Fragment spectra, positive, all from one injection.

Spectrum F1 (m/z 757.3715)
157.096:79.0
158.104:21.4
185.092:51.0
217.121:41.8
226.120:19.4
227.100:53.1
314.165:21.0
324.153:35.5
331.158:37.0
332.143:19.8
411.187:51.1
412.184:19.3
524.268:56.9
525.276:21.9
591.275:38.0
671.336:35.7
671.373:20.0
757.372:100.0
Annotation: Ion C32H53N8O13+, likely [M+H]+ of C32H52N8O13; structure open. A better scan would help confirm this. It comes off at 3.1 min.
Assigned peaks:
- 157.096 = C7H13N2O2+
- 185.092 = C8H13N2O3+
- 217.121 = C14H17O2+
- 671.336 = C28H47N8O11+ loss of C4H6O2
- 671.373 = C29H51N8O10+ loss of C3H2O3
- 757.372 = C32H53N8O13+ (precursor)

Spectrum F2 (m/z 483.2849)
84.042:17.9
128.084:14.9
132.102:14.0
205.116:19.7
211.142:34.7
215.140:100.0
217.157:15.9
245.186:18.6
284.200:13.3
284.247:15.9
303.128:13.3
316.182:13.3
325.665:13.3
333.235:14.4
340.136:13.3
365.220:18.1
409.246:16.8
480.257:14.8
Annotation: No formula scored well. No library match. It comes off at 3.9 min.

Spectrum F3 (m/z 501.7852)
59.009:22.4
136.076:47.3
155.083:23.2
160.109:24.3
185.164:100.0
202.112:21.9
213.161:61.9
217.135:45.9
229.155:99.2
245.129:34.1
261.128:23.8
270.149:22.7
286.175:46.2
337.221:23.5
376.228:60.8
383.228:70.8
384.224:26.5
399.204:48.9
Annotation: Small ions: 136.076 C8H10NO+. No formula scored well. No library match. It comes off at 4.5 min.

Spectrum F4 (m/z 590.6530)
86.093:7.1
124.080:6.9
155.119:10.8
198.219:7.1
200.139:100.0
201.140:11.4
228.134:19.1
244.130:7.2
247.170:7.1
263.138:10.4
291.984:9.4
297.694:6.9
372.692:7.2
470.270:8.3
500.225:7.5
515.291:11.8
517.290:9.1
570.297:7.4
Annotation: No formula scored well. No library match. It comes off at 4.8 min.

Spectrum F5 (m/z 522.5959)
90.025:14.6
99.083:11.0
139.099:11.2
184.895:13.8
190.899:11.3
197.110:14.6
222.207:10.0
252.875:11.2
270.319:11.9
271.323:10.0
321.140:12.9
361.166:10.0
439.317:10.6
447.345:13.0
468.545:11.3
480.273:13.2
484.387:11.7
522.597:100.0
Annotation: Tentative composition C36H76N+. Some main peaks are unassigned, so the spectrum may be mixed. It comes off at 9.4 min.

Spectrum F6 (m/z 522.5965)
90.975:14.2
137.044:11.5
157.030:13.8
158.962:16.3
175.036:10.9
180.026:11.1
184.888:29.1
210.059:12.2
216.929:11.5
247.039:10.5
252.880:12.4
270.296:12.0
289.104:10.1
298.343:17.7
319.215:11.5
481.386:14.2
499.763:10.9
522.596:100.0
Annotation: Tentative composition C36H76N+. Some main peaks are unassigned, so the spectrum may be mixed. It comes off at 12.3 min.

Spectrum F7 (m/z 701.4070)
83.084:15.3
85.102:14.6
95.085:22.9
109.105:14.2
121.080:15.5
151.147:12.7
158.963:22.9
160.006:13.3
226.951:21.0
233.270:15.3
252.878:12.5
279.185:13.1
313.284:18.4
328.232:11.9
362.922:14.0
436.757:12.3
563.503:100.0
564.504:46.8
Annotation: Small ions: 95.085 C7H11+, 85.102 C6H13+. No formula scored well. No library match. It comes off at 13.3 min.

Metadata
Study organism: Homo sapiens
Instrument: maXis
Study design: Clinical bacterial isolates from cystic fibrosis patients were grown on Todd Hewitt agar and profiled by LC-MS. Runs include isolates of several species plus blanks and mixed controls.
Preparation in this study: Isolates grown on Todd Hewitt agar plates, extracted and analyzed by LC-MS on a maXis qTOF.
Sample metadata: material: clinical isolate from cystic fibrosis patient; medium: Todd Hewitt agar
Data set: CF Strains Todd Hewitt Agar
Tags: Cystic fibrosis, bacterial isolates
